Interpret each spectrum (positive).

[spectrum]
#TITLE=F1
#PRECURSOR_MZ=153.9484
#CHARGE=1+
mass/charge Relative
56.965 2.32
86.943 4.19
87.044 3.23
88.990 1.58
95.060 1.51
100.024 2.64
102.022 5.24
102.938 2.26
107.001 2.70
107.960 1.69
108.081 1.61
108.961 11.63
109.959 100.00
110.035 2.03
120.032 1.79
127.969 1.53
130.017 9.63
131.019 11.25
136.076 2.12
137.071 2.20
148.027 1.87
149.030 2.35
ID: Reads as inorganic or metal-containing ion. (p = 0.80). RT 21 s.

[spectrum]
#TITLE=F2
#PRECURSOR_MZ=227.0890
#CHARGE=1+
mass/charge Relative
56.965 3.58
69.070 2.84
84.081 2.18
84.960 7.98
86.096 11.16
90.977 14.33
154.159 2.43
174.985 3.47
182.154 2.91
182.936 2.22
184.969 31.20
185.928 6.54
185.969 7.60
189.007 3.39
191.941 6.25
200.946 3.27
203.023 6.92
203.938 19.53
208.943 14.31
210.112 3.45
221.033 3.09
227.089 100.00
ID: Fragments with one fitting formula: 84.081 C5H10N+, 69.070 C5H9+. RT 65 s.

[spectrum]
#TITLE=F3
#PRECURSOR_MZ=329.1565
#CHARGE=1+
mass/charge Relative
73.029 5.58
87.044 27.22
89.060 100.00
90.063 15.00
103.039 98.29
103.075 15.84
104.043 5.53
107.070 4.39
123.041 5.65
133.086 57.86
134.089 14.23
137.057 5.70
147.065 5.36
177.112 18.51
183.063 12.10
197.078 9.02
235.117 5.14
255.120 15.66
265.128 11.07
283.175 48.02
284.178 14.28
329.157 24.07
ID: Fragments with one fitting formula: 103.075 C5H11O2+, 103.039 C4H7O3+, 89.060 C4H9O2+, 87.044 C4H7O2+, 73.029 C3H5O2+. RT 109 s.

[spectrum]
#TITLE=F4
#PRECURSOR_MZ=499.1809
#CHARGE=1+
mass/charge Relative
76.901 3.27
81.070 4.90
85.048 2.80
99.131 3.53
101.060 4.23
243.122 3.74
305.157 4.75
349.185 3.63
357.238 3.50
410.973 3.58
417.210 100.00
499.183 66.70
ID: Formula candidates: C24H35O7S2+ 0.08. RT 124 s.

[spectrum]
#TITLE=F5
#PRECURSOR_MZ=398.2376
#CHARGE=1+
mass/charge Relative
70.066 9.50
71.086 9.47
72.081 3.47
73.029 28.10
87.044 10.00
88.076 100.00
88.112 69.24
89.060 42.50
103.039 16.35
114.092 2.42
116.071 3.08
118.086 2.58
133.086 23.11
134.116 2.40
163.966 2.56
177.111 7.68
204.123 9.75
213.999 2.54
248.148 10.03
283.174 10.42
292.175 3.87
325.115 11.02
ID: Ion formula probably C17H36NO9+. Another ion of the same compound would help confirm this. (p = 0.51). RT 142 s.
Peak formulas, by exact mass: 70.066 = C4H8N+; 71.086 = C5H11+; 73.029 = C3H5O2+; 87.044 = C4H7O2+; 88.076 = C4H10NO+; 88.112 = C5H14N+; 89.060 = C4H9O2+; 103.039 = C4H7O3+; 177.111 = C8H17O4+; 204.123 = C9H18NO4+

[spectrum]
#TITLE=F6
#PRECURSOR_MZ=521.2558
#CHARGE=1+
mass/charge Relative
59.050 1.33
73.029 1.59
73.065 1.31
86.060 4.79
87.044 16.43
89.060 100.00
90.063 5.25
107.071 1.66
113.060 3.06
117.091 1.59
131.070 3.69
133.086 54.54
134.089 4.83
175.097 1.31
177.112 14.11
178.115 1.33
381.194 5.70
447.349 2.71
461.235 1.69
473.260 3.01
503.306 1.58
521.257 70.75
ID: C22H42NaO12+; most likely C22H42O12 as [M+Na]+. No structure assigned. Another ion of the same compound would help confirm this. (p = 0.87). RT 196 s.
Peak formulas, by exact mass: 87.044 = C4H7O2+; 89.060 = C4H9O2+; 177.112 = C8H17O4+; 521.257 = precursor

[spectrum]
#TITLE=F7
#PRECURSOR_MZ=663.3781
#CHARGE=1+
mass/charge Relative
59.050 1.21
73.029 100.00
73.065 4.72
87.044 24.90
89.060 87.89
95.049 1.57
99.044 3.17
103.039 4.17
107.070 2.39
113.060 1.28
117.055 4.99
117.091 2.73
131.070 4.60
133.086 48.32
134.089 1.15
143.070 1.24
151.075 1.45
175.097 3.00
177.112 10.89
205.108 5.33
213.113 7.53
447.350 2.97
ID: Ion formula probably C29H59O16+. (p = 0.74). RT 205 s.
Peak formulas, by exact mass: 73.029 = C3H5O2+; 73.065 = C4H9O+; 87.044 = C4H7O2+; 89.060 = C4H9O2+; 103.039 = C4H7O3+; 117.055 = C5H9O3+; 131.070 = C6H11O3+; 177.112 = C8H17O4+; 205.108 = C9H17O5+; 213.113 = C11H17O4+

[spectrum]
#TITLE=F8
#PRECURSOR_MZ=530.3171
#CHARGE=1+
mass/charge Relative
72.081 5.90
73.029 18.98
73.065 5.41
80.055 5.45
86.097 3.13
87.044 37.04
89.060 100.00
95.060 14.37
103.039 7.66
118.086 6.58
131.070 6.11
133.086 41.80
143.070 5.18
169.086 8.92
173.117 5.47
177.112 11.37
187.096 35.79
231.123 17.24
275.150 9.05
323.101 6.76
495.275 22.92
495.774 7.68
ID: Ion formula probably C23H48NO12+. (p = 0.60). RT 211 s.
Peak formulas, by exact mass: 72.081 = C4H10N+; 73.029 = C3H5O2+; 73.065 = C4H9O+; 87.044 = C4H7O2+; 89.060 = C4H9O2+; 103.039 = C4H7O3+; 118.086 = C5H12NO2+; 131.070 = C6H11O3+; 143.070 = C7H11O3+; 169.086 = C9H13O3+; 173.117 = C9H17O3+; 177.112 = C8H17O4+; 187.096 = C9H15O4+; 231.123 = C11H19O5+; 275.150 = C13H23O6+

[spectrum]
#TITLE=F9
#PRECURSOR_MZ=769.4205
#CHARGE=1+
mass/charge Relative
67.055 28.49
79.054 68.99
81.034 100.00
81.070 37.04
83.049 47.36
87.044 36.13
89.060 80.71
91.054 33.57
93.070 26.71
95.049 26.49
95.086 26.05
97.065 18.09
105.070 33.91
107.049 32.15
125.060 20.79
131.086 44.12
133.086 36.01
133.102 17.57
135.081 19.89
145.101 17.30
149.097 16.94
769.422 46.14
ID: Ion formula probably C34H66NaO17+. Another ion of the same compound would help confirm this. (p = 0.64). RT 243 s.
Peak formulas, by exact mass: 67.055 = C5H7+; 79.054 = C6H7+; 81.034 = C5H5O+; 81.070 = C6H9+; 83.049 = C5H7O+; 87.044 = C4H7O2+; 89.060 = C4H9O2+; 91.054 = C7H7+; 93.070 = C7H9+; 95.049 = C6H7O+; 95.086 = C7H11+; 97.065 = C6H9O+; 105.070 = C8H9+; 107.049 = C7H7O+; 125.060 = C7H9O2+; 131.086 = C10H11+; 135.081 = C9H11O+; 145.101 = C11H13+; 149.097 = C10H13O+; 769.422 = precursor

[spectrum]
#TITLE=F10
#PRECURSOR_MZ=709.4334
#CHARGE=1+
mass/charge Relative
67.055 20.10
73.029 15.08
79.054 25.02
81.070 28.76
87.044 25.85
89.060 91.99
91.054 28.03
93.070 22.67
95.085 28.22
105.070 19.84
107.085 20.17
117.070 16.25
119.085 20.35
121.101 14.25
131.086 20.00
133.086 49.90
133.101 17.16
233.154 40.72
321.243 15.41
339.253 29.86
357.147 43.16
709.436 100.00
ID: Tentatively CCCCCCCCC(=O)OCCOCCOCCOCCOCCOCCOCCOCCOCCOCCOCCOCCO (C33H66O14, [M+Na]+). Class: Fatty Acyls. Another ion of the same compound would help confirm this. (p = 0.62). RT 337 s.
Peak formulas, by exact mass: 67.055 = C5H7+; 73.029 = C3H5O2+; 79.054 = C6H7+; 81.070 = C6H9+; 87.044 = C4H7O2+; 89.060 = C4H9O2+; 91.054 = C7H7+; 93.070 = C7H9+; 95.085 = C7H11+; 105.070 = C8H9+; 107.085 = C8H11+; 117.070 = C9H9+; 119.085 = C9H11+; 121.101 = C9H13+; 131.086 = C10H11+; 233.154 = C15H21O2+; 321.243 = C20H33O3+; 339.253 = C20H35O4+; 709.436 = precursor

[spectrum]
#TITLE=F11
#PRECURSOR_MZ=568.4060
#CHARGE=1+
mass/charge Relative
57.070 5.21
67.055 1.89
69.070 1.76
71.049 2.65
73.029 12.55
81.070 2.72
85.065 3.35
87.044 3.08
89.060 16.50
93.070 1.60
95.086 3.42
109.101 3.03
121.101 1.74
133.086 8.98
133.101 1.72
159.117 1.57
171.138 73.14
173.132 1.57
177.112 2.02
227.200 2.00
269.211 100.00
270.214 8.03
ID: Ion formula probably C28H58NO10+. (p = 0.58). RT 342 s.
Peak formulas, by exact mass: 57.070 = C4H9+; 73.029 = C3H5O2+; 89.060 = C4H9O2+; 171.138 = C10H19O2+; 269.211 = C16H29O3+

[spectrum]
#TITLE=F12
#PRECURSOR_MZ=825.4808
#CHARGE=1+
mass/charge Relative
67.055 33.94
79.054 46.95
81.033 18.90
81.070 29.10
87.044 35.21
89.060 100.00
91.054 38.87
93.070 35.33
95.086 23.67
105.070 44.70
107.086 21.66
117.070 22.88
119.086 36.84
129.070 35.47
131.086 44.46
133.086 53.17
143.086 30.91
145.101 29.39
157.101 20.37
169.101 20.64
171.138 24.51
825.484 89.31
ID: Fragments with one fitting formula: 171.138 C10H19O2+, 169.101 C13H13+, 157.101 C12H13+, 145.101 C11H13+, 143.086 C11H11+, 131.086 C10H11+, 129.070 C10H9+, 119.086 C9H11+, 117.070 C9H9+, 107.086 C8H11+, 105.070 C8H9+, 95.086 C7H11+, 93.070 C7H9+, 91.054 C7H7+, 89.060 C4H9O2+, 87.044 C4H7O2+, 81.070 C6H9+, 81.033 C5H5O+, 79.054 C6H7+, 67.055 C5H7+. RT 359 s.

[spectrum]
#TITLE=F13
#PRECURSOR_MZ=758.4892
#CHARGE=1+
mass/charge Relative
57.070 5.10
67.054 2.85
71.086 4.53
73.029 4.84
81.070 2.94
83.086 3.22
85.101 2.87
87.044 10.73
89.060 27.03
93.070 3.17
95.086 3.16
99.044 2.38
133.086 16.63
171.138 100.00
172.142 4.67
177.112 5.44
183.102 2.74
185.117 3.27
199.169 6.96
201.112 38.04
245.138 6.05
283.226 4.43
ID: Ion formula probably C36H72NO15+. Another ion of the same compound would help confirm this. (p = 0.86). RT 362 s.
Peak formulas, by exact mass: 57.070 = C4H9+; 71.086 = C5H11+; 73.029 = C3H5O2+; 87.044 = C4H7O2+; 89.060 = C4H9O2+; 171.138 = C10H19O2+; 177.112 = C8H17O4+; 199.169 = C12H23O2+; 201.112 = C10H17O4+; 245.138 = C12H21O5+; 283.226 = C17H31O3+

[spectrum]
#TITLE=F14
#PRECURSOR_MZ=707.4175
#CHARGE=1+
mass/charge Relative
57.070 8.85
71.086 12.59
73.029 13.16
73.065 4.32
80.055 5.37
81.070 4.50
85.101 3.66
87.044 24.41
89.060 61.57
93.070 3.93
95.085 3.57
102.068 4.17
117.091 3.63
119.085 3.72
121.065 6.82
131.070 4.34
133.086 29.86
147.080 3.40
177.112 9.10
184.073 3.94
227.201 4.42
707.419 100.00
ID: Fragments with one fitting formula: 131.070 C6H11O3+, 121.065 C8H9O+, 119.085 C9H11+, 95.085 C7H11+, 93.070 C7H9+, 89.060 C4H9O2+, 87.044 C4H7O2+, 85.101 C6H13+, 81.070 C6H9+, 73.065 C4H9O+, 73.029 C3H5O2+, 71.086 C5H11+, 57.070 C4H9+. Formula candidates: C42H59O9+ 0.10. RT 382 s.

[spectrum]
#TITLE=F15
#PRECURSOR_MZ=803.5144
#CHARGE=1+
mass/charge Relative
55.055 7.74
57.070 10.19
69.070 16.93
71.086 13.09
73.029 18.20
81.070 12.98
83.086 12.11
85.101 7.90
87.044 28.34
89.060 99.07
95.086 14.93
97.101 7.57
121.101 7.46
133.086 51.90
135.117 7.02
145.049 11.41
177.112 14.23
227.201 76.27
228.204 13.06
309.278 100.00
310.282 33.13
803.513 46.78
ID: Fragments with one fitting formula: 135.117 C10H15+, 121.101 C9H13+, 97.101 C7H13+, 95.086 C7H11+, 89.060 C4H9O2+, 87.044 C4H7O2+, 85.101 C6H13+, 83.086 C6H11+, 81.070 C6H9+, 73.029 C3H5O2+, 71.086 C5H11+, 69.070 C5H9+, 57.070 C4H9+, 55.055 C4H7+. RT 403 s.

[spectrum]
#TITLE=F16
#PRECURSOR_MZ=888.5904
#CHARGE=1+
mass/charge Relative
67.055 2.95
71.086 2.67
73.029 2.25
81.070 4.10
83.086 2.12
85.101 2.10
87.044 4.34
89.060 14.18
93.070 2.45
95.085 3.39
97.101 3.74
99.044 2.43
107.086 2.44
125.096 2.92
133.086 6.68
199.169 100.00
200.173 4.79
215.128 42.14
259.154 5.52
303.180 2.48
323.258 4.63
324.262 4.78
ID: Fragments with one fitting formula: 89.060 C4H9O2+. RT 404 s.

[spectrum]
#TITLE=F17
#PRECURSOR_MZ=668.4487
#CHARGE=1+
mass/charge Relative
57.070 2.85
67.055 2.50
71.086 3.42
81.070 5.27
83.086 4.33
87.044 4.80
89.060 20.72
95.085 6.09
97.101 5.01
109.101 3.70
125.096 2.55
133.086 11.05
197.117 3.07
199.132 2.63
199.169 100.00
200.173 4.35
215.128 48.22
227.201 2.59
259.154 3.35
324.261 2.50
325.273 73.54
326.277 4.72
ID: Fragments with one fitting formula: 97.101 C7H13+, 95.085 C7H11+, 89.060 C4H9O2+, 81.070 C6H9+. Formula candidates: C35H62N3O9+ 0.49. RT 411 s.

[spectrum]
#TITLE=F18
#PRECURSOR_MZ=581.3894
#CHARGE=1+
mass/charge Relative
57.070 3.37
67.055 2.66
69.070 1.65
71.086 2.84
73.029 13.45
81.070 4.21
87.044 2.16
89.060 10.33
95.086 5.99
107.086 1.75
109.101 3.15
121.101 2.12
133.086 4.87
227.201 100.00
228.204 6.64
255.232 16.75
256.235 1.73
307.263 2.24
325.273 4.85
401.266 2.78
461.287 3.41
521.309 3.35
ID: C29H57O11+; most likely C29H56O11 as [M+H]+. No structure assigned. (p = 0.76). RT 426 s.
Candidates for C29H56O11 [M+H]+, with the chance of each: CCCCCCCCCCCC(=O)OCCOCCOCCOCCOCCOCCOCCOCCC(=O)O 0.35; CCCCCCCCCCCC(=O)OCCOCCOCCOCCOCCOCCOCCOCC(=O)OC 0.14; none of these 0.51
Peak formulas, by exact mass: 73.029 = C3H5O2+; 81.070 = C6H9+; 89.060 = C4H9O2+; 95.086 = C7H11+; 227.201 = C14H27O2+; 255.232 = C16H31O2+; 325.273 = C20H37O3+

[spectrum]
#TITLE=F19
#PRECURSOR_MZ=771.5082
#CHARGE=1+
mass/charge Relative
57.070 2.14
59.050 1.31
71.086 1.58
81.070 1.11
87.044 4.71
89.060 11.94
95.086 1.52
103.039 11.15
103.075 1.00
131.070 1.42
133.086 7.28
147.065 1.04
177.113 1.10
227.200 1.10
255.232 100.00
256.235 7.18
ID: Ion formula probably C38H75O15+. (p = 0.60). RT 434 s.
Candidates for C38H74O15 [M+H]+, with the chance of each: CCCCCCCCCCCCCC(=O)OCCOCCOCCOCCOCCOCCOCCOCCOCCOCCOCCOCC(=O)O (in silico) 0.19; none of these 0.81
Peak formulas, by exact mass: 87.044 = C4H7O2+; 89.060 = C4H9O2+; 103.039 = C4H7O3+; 255.232 = C16H31O2+

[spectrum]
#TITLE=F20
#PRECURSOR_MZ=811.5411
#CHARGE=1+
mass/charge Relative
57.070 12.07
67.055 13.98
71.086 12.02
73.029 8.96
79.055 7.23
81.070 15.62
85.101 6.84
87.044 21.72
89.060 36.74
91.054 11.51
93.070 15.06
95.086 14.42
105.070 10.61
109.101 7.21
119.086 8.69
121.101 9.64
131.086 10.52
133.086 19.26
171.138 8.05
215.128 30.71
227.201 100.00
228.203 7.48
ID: Ion formula probably C41H79O15+. Another ion of the same compound would help confirm this. (p = 0.69). RT 442 s.
Peak formulas, by exact mass: 57.070 = C4H9+; 67.055 = C5H7+; 71.086 = C5H11+; 73.029 = C3H5O2+; 79.055 = C6H7+; 81.070 = C6H9+; 85.101 = C6H13+; 87.044 = C4H7O2+; 89.060 = C4H9O2+; 91.054 = C7H7+; 93.070 = C7H9+; 95.086 = C7H11+; 105.070 = C8H9+; 109.101 = C8H13+; 119.086 = C9H11+; 121.101 = C9H13+; 131.086 = C10H11+; 171.138 = C10H19O2+; 215.128 = C11H19O4+; 227.201 = C14H27O2+

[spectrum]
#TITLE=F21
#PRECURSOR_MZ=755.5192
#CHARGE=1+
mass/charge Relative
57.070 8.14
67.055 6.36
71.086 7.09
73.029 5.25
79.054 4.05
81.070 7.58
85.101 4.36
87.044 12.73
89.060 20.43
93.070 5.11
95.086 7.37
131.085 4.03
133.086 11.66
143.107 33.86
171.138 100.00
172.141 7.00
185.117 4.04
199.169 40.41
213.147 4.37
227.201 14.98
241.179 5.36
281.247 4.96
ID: Fragments with one fitting formula: 171.138 C10H19O2+, 143.107 C8H15O2+, 95.086 C7H11+, 93.070 C7H9+, 89.060 C4H9O2+, 87.044 C4H7O2+, 81.070 C6H9+, 73.029 C3H5O2+, 71.086 C5H11+, 67.055 C5H7+, 57.070 C4H9+. RT 447 s.

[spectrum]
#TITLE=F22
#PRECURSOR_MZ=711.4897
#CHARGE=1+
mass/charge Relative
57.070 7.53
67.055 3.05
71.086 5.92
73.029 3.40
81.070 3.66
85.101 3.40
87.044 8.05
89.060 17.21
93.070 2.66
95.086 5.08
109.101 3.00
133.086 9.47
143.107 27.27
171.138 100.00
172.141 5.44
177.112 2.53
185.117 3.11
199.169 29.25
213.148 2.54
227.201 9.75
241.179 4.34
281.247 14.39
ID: Ion formula probably C36H71O13+. Another ion of the same compound would help confirm this. (p = 0.60). RT 449 s.
Peak formulas, by exact mass: 57.070 = C4H9+; 71.086 = C5H11+; 87.044 = C4H7O2+; 89.060 = C4H9O2+; 95.086 = C7H11+; 143.107 = C8H15O2+; 171.138 = C10H19O2+; 199.169 = C12H23O2+; 227.201 = C14H27O2+; 241.179 = C14H25O3+; 281.247 = C18H33O2+

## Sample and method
Source: Homo sapiens
Acquired on: Q Exactive
Study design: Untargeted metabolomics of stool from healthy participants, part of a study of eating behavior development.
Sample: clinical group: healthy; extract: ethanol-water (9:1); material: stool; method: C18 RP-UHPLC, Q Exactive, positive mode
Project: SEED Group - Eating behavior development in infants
Tags: Metabolomics
Accession: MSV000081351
